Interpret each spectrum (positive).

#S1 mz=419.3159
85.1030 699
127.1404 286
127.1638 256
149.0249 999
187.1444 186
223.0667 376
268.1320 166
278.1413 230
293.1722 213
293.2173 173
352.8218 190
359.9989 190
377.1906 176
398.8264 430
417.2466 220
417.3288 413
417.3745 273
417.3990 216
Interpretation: Tentative composition C26H43O4+. Some main peaks are unassigned, so the spectrum may be mixed. Elutes at 8.7 min.

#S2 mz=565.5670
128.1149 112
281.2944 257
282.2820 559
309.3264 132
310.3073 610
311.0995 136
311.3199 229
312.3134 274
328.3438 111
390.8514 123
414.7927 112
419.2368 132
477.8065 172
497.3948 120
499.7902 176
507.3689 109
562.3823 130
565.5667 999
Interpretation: Composition C36H73N2O2+; not identified further. A better scan would help confirm this. Elutes at 8.7 min.

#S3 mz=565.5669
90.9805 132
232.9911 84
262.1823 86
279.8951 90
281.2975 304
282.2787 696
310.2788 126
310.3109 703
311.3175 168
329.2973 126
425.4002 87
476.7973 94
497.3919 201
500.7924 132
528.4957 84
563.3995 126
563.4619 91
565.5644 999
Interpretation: [M+H]+ of C36H72N2O2; a weak lead is N-[2-(hexadecanoylamino)ethyl]octadecanamide, CCCCCCCCCCCCCCCCCC(=O)NCCNC(=O)CCCCCCCCCCCCCCC or something close to it. A better scan would help confirm this. Elutes at 8.7 min.
Chance of each structure for C36H72N2O2 [M+H]+: N-[2-(hexadecanoylamino)ethyl]octadecanamide, CCCCCCCCCCCCCCCCCC(=O)NCCNC(=O)CCCCCCCCCCCCCCC, p=69% | something else, p=31%

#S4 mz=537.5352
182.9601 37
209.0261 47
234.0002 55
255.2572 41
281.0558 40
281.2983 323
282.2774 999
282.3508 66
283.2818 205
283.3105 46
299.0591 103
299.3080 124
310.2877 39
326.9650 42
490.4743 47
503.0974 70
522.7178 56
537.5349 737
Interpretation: [M+H]+ of C34H68N2O2; a weak lead is N-[2-(hexadecanoylamino)ethyl]hexadecanamide, CCCCCCCCCCCCCCCC(=O)NCCNC(=O)CCCCCCCCCCCCCCC or something close to it. Class: Fatty Acyls. Elutes at 8.9 min.
Chance of each structure for C34H68N2O2 [M+H]+: N-[2-(hexadecanoylamino)ethyl]hexadecanamide, CCCCCCCCCCCCCCCC(=O)NCCNC(=O)CCCCCCCCCCCCCCC, p=66% | something else, p=34%

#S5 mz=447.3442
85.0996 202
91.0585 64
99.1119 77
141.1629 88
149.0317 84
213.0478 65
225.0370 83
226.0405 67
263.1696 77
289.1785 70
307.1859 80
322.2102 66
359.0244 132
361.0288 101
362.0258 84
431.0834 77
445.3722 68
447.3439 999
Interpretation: Composition C28H47O4+; not identified further. A better scan would help confirm this. Elutes at 9.0 min.

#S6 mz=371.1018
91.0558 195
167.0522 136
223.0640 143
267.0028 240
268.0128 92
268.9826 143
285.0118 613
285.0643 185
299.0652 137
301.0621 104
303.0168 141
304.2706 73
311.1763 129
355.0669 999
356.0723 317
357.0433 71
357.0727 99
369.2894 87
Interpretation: Reads as siloxane background ion. Elutes at 9.1 min.

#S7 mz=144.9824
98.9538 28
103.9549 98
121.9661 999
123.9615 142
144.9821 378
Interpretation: Reads as inorganic or metal-containing ion. Elutes at 9.2 min.

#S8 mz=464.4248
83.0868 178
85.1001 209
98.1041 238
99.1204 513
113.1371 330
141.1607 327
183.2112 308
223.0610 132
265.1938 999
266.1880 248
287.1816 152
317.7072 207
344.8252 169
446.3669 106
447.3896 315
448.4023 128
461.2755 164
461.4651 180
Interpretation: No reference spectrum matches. No formula scored well. Small ions: 85.1001 C6H13+, 83.0868 C6H11+. Elutes at 9.3 min.

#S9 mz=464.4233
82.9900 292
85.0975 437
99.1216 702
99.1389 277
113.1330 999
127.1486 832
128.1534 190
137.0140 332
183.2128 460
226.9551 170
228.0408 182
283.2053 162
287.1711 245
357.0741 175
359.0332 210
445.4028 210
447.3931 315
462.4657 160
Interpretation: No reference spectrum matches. No formula scored well. Mass differences fit NH3 to 447.3931. Small ions: 127.1486 C9H19+, 113.1330 C8H17+. Elutes at 9.3 min.

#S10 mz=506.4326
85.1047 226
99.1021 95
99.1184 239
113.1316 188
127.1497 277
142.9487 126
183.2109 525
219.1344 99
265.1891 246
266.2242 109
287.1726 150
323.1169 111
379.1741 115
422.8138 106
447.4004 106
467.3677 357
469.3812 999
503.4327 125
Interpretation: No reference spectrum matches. No formula scored well. Small ions: 127.1497 C9H19+, 113.1316 C8H17+, 99.1184 C7H15+. Elutes at 9.4 min.

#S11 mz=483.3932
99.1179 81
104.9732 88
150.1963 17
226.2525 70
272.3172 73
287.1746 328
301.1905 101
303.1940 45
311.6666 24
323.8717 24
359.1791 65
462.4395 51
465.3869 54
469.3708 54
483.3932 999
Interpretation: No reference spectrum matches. Formula candidates: C31H51N2O2+ 0.21. Small ions: 99.1179 C7H15+. Elutes at 9.6 min.

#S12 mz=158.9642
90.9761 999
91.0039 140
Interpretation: Reads as salt cluster ion (C2H2O4Na3+). A better scan would help confirm this. Elutes at 9.6 min.

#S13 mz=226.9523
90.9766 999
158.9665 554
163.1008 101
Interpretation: Reads as salt cluster ion (C3H3O6Na4+). A better scan would help confirm this. Elutes at 9.6 min.

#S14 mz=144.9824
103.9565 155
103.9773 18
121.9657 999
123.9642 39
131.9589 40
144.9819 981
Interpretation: Composition C5H2N2NaS+; not identified further. A better scan would help confirm this. Some main peaks are unassigned, so the spectrum may be mixed. Elutes at 9.7 min.

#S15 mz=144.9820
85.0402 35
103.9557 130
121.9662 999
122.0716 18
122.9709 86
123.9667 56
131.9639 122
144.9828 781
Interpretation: Reads as inorganic or metal-containing ion. Elutes at 9.7 min.

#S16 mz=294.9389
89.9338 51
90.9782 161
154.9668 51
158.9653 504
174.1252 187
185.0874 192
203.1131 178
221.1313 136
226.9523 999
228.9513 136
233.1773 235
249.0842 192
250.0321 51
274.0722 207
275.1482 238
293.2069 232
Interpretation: Reads as salt cluster ion (C4H4O8Na5+). A better scan would help confirm this. Elutes at 9.8 min.

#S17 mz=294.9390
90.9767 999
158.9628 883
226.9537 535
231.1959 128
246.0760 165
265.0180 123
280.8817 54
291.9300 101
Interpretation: Reads as salt cluster ion (C4O4F6Na3+). Elutes at 9.9 min.

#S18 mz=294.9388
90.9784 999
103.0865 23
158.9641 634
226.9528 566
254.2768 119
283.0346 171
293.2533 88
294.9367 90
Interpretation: Reads as salt cluster ion (C4O4F6Na3+). Elutes at 9.9 min.

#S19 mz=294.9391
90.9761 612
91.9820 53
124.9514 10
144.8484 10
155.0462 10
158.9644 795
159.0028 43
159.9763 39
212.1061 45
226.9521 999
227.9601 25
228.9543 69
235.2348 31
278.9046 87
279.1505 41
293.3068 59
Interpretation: Reads as salt cluster ion (C4O4F6Na3+). Elutes at 10.0 min.

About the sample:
Mass spectrometer: maXis
Study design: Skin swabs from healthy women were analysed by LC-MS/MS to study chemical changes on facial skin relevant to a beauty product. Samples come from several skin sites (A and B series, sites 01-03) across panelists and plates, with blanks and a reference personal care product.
Run type: blank
Method: C18 reverse phase, ESI positive, maXis
Study: Shiseido skin samples
